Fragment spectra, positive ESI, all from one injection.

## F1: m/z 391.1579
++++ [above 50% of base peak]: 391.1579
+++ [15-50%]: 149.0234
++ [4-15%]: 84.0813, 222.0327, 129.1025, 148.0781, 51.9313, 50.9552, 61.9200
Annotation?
Low-mass fragments fit 129.1025 C6H13N2O+, 84.0813 C5H10N+. Eluted at 35 s.

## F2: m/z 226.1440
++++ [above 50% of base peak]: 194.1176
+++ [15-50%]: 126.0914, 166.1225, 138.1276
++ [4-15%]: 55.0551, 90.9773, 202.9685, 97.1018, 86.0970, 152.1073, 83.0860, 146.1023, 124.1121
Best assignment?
Likely formula C12H19NO3 ([M+H]+, ion C12H20NO3+). Eluted at 163 s.
Peak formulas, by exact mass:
  55.0551: C4H7+
  83.0860: C6H11+
  86.0970: C5H12N+
  97.1018: C7H13+
  124.1121: C8H14N+
  126.0914: C7H12NO+
  138.1276: C9H16N+ (C3H4O3 lost)
  152.1073: C9H14NO+ (C3H6O2 lost)
  166.1225: C10H16NO+ (C2H4O2 lost)
  194.1176: C11H16NO2+ (CH4O lost)

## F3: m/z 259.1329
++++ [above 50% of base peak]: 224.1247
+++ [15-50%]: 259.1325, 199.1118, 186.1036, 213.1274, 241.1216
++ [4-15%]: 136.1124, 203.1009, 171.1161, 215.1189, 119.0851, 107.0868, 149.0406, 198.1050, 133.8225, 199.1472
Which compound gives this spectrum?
Composition C16H19O3+; not identified further. Eluted at 228 s.

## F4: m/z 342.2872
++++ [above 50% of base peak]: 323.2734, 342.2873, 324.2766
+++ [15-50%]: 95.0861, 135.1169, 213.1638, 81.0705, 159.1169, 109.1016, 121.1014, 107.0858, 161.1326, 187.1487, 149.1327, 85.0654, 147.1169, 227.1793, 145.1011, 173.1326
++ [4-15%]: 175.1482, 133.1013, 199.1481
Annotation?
Composition C24H37O+; not identified further. The selected precursor is its M+1 isotope peak. Eluted at 404 s.

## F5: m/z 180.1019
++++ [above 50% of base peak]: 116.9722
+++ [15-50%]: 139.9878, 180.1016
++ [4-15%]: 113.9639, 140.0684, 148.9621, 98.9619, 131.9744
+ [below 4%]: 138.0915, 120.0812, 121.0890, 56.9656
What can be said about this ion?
Likely inorganic or metal-containing ion. Eluted at 477 s.

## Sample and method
Species: Rattus norvegicus
MS platform: Q Exactive
Preparation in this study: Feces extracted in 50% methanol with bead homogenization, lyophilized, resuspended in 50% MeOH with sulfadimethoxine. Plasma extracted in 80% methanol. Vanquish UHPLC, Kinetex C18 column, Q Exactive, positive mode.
This injection: time: time point 4; material: feces; extract: methanol-water methanol-water (1:1); sleep: ad libitum; strain: Sprague Dawley; method: C18 reverse phase, positive mode, Q Exactive; treatment: prebiotic diet (GOS and polydextrose); latitude and longitude as deposited: 42.06 N, 87.67 W
Project: ONR Primary - Stool and Plasma
